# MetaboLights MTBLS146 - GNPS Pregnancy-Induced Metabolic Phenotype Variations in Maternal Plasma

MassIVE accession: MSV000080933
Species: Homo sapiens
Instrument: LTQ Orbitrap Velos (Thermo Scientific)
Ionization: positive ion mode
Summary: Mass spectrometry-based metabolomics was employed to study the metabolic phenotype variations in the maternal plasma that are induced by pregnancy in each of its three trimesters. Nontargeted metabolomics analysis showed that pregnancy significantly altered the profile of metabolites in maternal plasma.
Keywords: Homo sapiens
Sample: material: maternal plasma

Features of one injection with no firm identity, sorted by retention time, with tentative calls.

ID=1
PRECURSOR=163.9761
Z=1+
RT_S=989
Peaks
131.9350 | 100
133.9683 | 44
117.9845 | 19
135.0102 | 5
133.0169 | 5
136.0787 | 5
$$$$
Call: Likely inorganic or metal-containing ion. A better scan would help confirm this.

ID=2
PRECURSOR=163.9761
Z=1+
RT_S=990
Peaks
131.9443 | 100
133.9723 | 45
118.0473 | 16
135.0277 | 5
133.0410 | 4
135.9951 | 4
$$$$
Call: Likely inorganic or metal-containing ion. A better scan would help confirm this.

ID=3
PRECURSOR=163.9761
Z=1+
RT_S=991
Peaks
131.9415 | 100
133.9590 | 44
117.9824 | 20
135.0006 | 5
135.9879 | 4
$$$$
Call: Likely inorganic or metal-containing ion. A better scan would help confirm this.

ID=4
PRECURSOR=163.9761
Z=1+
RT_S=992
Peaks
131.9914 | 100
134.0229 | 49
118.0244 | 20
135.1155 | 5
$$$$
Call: Likely inorganic or metal-containing ion. A better scan would help confirm this.

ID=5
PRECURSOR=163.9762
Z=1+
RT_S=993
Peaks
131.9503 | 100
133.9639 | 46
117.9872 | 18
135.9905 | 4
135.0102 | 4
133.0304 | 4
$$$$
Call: Likely inorganic or metal-containing ion. A better scan would help confirm this.

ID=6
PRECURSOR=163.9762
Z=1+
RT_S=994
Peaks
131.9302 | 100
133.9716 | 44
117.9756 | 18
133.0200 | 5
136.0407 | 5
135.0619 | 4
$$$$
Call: Likely inorganic or metal-containing ion. A better scan would help confirm this.

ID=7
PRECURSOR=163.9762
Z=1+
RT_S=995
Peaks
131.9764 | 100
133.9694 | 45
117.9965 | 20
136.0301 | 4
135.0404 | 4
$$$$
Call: Likely inorganic or metal-containing ion. A better scan would help confirm this.

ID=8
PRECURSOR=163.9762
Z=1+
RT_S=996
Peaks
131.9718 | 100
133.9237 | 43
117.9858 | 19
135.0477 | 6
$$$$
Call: Likely inorganic or metal-containing ion. A better scan would help confirm this.
